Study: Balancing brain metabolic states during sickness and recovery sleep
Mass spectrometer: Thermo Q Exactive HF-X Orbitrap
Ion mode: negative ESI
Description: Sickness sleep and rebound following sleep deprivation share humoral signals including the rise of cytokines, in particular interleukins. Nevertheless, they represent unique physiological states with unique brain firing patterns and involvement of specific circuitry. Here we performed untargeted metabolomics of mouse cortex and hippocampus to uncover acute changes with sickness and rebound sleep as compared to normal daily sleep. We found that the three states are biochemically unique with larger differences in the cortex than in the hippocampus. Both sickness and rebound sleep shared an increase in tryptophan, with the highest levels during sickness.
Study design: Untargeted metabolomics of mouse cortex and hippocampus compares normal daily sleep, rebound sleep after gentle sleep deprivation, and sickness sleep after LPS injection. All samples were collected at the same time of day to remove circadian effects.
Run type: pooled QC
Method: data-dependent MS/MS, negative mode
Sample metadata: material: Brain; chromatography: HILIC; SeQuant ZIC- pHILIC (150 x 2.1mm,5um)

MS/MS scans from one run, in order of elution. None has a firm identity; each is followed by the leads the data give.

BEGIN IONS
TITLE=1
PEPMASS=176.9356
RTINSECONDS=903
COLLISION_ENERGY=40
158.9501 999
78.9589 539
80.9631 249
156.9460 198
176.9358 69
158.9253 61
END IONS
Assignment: Reads as inorganic or metal-containing ion. The spectrum may be mixed.

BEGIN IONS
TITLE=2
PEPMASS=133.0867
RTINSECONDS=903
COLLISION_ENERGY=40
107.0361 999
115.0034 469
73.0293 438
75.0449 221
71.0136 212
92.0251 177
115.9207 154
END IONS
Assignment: Tentative composition C6H13O3-. Some main peaks are unassigned, so the spectrum may be mixed.

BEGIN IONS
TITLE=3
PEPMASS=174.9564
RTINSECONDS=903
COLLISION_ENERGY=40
156.9459 999 CH3O5P2- (loss of H2O)
78.9589 429 O3P- metaphosphate
174.9564 245 precursor
END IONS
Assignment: Likely Medronic acid, O=P(O)(O)CP(=O)(O)O (CH6O6P2, [M-H]-). Likely class: Organic phosphonic acids and derivatives.
Chance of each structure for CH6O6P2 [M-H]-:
Medronic acid, O=P(O)(O)CP(=O)(O)O: 0.81
other: 0.19

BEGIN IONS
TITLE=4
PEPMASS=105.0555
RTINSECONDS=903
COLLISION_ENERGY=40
59.0136 999 C2H3O2- (loss of C2H6O)
61.0292 284 C2H5O2- (loss of C2H4O)
59.9963 156
END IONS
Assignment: Tentatively Diethylene glycol, OCCOCCO or a related isomer (C4H10O3, [M-H]-). Likely class: Organooxygen compounds.
Chance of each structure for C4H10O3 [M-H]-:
Diethylene glycol, OCCOCCO: 0.49
other: 0.51

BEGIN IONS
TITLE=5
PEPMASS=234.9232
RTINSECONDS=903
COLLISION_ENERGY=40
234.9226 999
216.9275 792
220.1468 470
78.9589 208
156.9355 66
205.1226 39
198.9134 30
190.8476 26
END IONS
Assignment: Reads as inorganic or metal-containing ion. The spectrum may be mixed.

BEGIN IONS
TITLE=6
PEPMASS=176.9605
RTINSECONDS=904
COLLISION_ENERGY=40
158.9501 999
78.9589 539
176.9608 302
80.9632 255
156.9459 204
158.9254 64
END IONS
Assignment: Reads as inorganic or metal-containing ion.

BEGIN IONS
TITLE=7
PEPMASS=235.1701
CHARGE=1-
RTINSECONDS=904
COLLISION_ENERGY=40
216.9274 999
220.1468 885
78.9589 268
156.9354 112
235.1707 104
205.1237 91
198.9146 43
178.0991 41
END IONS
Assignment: C15H23O2-; most likely C15H24O2 as [M-H]-. No structure assigned. The spectrum may be mixed.

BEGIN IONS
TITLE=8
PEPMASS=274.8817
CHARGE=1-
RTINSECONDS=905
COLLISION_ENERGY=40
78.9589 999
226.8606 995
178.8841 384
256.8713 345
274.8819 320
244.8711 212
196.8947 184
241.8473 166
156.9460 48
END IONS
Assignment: Reads as inorganic or metal-containing ion.

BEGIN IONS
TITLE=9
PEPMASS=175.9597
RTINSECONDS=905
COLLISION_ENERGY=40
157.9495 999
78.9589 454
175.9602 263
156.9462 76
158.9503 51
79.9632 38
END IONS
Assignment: Reads as inorganic or metal-containing ion.

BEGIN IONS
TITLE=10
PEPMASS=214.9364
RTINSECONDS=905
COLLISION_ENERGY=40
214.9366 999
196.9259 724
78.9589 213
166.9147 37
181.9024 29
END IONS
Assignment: Reads as inorganic or metal-containing ion.

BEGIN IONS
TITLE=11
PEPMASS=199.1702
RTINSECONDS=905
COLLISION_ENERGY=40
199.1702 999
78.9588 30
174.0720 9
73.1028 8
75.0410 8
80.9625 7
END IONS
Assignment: Composition C12H23O2-; not identified further.

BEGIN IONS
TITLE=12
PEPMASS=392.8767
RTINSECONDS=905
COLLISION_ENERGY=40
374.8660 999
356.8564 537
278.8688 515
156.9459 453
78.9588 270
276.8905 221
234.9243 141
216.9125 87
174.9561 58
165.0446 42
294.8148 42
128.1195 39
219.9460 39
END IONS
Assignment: Reads as inorganic or metal-containing ion.

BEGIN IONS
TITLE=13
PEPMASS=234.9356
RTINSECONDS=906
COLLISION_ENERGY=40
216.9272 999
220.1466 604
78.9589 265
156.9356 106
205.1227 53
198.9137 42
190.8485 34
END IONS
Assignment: Reads as inorganic or metal-containing ion. The spectrum may be mixed.

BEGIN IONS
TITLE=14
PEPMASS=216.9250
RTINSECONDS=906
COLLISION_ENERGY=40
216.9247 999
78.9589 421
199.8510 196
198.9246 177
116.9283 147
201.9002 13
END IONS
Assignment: Reads as inorganic or metal-containing ion.

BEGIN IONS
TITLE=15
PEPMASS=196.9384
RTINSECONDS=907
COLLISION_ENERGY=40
78.9589 999 O3P- metaphosphate
196.9398 189 precursor
178.8835 66
116.9282 31
END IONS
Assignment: Likely Medronic acid, O=P(O)(O)CP(=O)(O)O (CH6O6P2, [M+Na-2H]-). Likely class: Organic phosphonic acids and derivatives. Another ion of the same compound would help confirm this.

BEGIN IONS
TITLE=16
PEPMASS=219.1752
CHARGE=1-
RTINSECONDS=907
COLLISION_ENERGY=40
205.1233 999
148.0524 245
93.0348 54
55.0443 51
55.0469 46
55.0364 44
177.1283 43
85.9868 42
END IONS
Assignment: Tentative composition C15H23O-. Some main peaks are unassigned, so the spectrum may be mixed.

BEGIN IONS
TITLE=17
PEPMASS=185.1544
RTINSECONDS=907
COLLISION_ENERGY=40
185.1545 999 precursor
141.0919 87 C8H13O2- (loss of C3H8)
141.0667 35
176.0149 20
182.0897 20
END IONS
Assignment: C11H21O2-; most likely C11H22O2 as [M-H]-. No structure assigned.

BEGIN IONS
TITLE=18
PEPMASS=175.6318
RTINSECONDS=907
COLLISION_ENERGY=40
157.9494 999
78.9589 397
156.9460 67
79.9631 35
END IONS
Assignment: Reads as inorganic or metal-containing ion. The spectrum may be mixed.

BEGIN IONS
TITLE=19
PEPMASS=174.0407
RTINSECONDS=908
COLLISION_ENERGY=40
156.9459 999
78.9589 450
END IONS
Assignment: Tentative composition C6H8NO5-. Some main peaks are unassigned, so the spectrum may be mixed.

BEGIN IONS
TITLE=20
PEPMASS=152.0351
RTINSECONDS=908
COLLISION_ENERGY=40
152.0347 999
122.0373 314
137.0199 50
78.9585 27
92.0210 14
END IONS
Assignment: C7H6NO3-; most likely C7H7NO3 as [M-H]-. No structure assigned.

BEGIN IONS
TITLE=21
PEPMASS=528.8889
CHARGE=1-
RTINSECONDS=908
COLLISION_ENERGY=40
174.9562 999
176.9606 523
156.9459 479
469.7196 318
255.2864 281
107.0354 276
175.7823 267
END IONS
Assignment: Reads as inorganic or metal-containing ion.

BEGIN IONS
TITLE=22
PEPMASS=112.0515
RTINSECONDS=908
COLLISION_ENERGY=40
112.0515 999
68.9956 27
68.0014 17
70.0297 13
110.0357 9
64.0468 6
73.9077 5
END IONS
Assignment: Composition C4H6N3O-; not identified further.

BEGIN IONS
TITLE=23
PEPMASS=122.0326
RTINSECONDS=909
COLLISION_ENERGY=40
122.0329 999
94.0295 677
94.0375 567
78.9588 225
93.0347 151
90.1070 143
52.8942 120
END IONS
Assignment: Mass differences fit CO to 94.0375.

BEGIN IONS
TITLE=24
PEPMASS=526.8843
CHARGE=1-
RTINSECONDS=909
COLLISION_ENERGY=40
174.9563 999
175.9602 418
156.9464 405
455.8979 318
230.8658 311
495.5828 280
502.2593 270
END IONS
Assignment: Reads as inorganic or metal-containing ion.

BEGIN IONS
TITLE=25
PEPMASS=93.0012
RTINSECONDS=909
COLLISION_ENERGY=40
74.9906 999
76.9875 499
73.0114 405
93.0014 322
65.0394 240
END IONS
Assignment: Tentative composition C2H5O2S-. Another ion of the same compound would help confirm this. The spectrum may be mixed.

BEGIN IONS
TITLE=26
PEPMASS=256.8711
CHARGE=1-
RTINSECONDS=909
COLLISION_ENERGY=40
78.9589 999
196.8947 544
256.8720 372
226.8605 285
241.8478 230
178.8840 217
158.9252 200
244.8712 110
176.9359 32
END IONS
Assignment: Reads as inorganic or metal-containing ion.

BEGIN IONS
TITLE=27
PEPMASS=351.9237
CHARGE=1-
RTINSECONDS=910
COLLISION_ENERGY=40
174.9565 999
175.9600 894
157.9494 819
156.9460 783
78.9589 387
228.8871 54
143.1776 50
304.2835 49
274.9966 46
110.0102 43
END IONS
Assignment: Reads as inorganic or metal-containing ion.

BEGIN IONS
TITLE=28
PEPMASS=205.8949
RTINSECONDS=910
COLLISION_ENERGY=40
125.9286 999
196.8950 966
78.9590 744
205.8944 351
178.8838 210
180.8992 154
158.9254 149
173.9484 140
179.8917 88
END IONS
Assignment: Reads as inorganic or metal-containing ion.

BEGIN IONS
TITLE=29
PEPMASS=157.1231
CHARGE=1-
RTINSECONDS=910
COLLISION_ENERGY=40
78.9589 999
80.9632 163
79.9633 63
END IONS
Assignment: Tentative composition C9H17O2-. Some main peaks are unassigned, so the spectrum may be mixed. The spectrum may be mixed.
